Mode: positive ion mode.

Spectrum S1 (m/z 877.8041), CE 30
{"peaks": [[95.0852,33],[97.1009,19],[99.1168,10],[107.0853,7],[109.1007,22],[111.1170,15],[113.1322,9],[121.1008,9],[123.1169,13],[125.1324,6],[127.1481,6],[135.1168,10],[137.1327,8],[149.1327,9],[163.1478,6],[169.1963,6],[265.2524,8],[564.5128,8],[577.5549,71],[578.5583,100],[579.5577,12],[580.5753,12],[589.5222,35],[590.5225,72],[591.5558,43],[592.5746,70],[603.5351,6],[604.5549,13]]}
The ion is C55H106NO6+. The selected precursor is its M+1 isotope peak. The spectrum may be mixed. Elutes at 21.5 min.

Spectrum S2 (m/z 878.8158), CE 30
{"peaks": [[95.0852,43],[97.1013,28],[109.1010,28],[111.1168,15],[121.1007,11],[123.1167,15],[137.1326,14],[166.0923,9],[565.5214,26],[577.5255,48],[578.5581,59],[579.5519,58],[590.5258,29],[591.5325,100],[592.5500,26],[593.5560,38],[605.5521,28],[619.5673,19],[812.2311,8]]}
Tentative composition C55H108NO6+. The spectrum may be mixed. Elutes at 21.5 min.

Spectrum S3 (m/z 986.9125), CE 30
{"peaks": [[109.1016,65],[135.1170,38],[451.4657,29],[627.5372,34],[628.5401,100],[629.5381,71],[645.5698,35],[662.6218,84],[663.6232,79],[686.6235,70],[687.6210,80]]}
The ion is C63H120NO6+. This scan alone may not settle the call. Elutes at 21.5 min.

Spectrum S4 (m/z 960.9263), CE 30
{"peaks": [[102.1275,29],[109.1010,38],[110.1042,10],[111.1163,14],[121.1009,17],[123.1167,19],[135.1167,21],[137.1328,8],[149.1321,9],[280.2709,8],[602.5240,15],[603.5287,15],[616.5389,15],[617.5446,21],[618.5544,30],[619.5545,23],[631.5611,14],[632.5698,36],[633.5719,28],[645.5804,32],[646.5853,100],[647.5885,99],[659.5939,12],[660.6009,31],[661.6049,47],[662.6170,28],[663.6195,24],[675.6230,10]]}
Fragments with one fitting formula: 149.1321 C11H17+, 135.1167 C10H15+, 123.1167 C9H15+, 121.1009 C9H13+, 111.1163 C8H15+, 109.1010 C8H13+, 102.1275 C6H16N+. No confident formula. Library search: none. The spectrum may be mixed. Elutes at 21.5 min.

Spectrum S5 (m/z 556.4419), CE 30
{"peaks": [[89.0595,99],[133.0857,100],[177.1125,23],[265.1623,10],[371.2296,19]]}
[M+NH4]+ of C28H58O9; probably Octaethylene glycol monododecyl ether, CCCCCCCCCCCCOCCOCCOCCOCCOCCOCCOCCOCCO or a near isomer. Class: Organooxygen compounds. Confidence 0.75. Elutes at 21.5 min.
Peak assignments: 89.0595 C4H9O2+; 133.0857 C6H13O3+; 177.1125 C8H17O4+
Ranked candidates for C28H58O9 [M+NH4]+: Octaethylene glycol monododecyl ether, CCCCCCCCCCCCOCCOCCOCCOCCOCCOCCOCCOCCO: 0.75; none of these: 0.25

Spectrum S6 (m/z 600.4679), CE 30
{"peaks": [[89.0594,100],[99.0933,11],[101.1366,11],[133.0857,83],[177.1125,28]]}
[M+NH4]+ of C30H62O10; probably Polidocanol, CCCCCCCCCCCCOCCOCCOCCOCCOCCOCCOCCOCCOCCO or a near isomer. Class: Organooxygen compounds. Confidence 0.82. Elutes at 21.5 min.
Peak assignments: 89.0594 C4H9O2+; 133.0857 C6H13O3+; 177.1125 C8H17O4+
Ranked candidates for C30H62O10 [M+NH4]+: Polidocanol, CCCCCCCCCCCCOCCOCCOCCOCCOCCOCCOCCOCCOCCO: 0.82; none of these: 0.18

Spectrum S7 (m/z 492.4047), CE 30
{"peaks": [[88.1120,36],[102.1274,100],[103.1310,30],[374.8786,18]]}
Tentative composition C30H54NO4+. Confidence 0.74. Elutes at 21.5 min.
Peak assignments: 88.1120 C5H14N+; 102.1274 C6H16N+

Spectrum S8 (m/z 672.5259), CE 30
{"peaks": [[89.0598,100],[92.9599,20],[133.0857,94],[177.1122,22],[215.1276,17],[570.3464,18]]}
C34H74NO11+; most likely C34H70O11 as [M+NH4]+. No structure assigned. Class: Organooxygen compounds. Confidence 0.88. Elutes at 21.5 min.
Peak assignments: 89.0598 C4H9O2+; 133.0857 C6H13O3+; 177.1122 C8H17O4+; 215.1276 C11H19O4+
Ranked candidates for C34H70O11 [M+NH4]+: CCCCCCCCCCCCCCOCCOCCOCCOCCOCCOCCOCCOCCOCCOCCO: 0.28; CCCCCCCCCCCCC(C)OCCOCCOCCOCCOCCOCCOCCOCCOCCOCCO (in silico): 0.05; none of these: 0.67

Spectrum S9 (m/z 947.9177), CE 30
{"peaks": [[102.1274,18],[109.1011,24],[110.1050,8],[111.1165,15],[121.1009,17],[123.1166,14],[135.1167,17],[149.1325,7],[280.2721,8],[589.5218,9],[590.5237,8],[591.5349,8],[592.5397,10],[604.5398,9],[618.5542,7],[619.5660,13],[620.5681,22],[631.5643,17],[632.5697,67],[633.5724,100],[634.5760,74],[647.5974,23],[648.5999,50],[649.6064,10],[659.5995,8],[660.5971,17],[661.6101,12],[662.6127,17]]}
Fragments with one fitting formula: 149.1325 C11H17+, 135.1167 C10H15+, 123.1166 C9H15+, 121.1009 C9H13+, 111.1165 C8H15+, 109.1011 C8H13+, 102.1274 C6H16N+. No confident formula. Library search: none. The spectrum may be mixed. Elutes at 21.5 min.

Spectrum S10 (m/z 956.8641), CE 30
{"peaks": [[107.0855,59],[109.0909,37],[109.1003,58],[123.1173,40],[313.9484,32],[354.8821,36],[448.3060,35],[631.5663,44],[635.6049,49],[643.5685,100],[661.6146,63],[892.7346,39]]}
The ion is C61H114NO6+. Elutes at 21.5 min.

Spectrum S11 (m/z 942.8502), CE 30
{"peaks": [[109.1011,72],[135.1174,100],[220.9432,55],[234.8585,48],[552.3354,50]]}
Tentative composition C60H112NO6+. The spectrum may be mixed. Elutes at 21.5 min.
Peak assignments: 109.1011 C8H13+; 135.1174 C10H15+

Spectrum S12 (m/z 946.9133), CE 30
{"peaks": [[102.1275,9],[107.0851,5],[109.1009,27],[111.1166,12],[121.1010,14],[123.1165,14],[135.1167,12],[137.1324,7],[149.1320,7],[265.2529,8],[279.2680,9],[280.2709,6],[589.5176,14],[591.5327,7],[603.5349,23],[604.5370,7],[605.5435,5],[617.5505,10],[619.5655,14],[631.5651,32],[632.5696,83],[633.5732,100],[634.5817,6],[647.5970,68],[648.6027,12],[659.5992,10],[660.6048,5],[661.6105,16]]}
Fragments with one fitting formula: 149.1320 C11H17+, 137.1324 C10H17+, 135.1167 C10H15+, 123.1165 C9H15+, 121.1010 C9H13+, 111.1166 C8H15+, 109.1009 C8H13+, 102.1275 C6H16N+. No confident formula. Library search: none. The spectrum may be mixed. Elutes at 21.5 min.

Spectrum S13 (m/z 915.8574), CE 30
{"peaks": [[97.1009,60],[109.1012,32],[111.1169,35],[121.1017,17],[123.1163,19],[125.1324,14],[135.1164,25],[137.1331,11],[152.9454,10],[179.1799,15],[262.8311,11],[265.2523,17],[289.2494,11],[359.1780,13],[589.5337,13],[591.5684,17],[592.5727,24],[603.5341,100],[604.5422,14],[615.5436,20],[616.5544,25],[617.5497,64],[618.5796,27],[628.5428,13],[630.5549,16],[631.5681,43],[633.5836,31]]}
Tentative composition C59H112NO5+. The selected precursor is its M+1 isotope peak. Confidence 0.73. Elutes at 21.5 min.

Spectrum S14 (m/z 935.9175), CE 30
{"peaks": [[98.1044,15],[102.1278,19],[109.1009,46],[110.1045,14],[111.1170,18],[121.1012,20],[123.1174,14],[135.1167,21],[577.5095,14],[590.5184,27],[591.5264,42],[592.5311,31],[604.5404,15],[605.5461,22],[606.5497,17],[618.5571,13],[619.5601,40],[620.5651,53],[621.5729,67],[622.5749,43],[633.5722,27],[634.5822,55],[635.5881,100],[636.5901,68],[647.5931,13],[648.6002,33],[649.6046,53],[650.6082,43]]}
Fragments with one fitting formula: 135.1167 C10H15+, 121.1012 C9H13+, 111.1170 C8H15+, 109.1009 C8H13+, 102.1278 C6H16N+. No confident formula. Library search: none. The spectrum may be mixed. Elutes at 21.5 min.

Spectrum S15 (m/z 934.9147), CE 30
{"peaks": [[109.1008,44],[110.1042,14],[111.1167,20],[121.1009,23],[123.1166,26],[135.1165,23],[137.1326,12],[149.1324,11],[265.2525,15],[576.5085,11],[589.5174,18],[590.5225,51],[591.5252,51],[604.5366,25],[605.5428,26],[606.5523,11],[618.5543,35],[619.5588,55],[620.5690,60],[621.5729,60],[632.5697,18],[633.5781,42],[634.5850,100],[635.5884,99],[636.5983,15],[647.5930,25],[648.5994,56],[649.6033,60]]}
Fragments with one fitting formula: 149.1324 C11H17+, 137.1326 C10H17+, 135.1165 C10H15+, 123.1166 C9H15+, 121.1009 C9H13+, 111.1167 C8H15+, 109.1008 C8H13+. No confident formula. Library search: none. Elutes at 21.5 min.

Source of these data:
Sample origin: Caenorhabditis elegans
Mass spectrometer: Thermo Orbitrap ID-X Tribrid
Sample: medium: NGM plates with OP50, 51 mM NaCl; time: day 1 adult; genotype: wild type; material: whole worms (day 1 adults); method: positive mode lipidomics, C18; sample source: C.Elegans tissue
Dataset: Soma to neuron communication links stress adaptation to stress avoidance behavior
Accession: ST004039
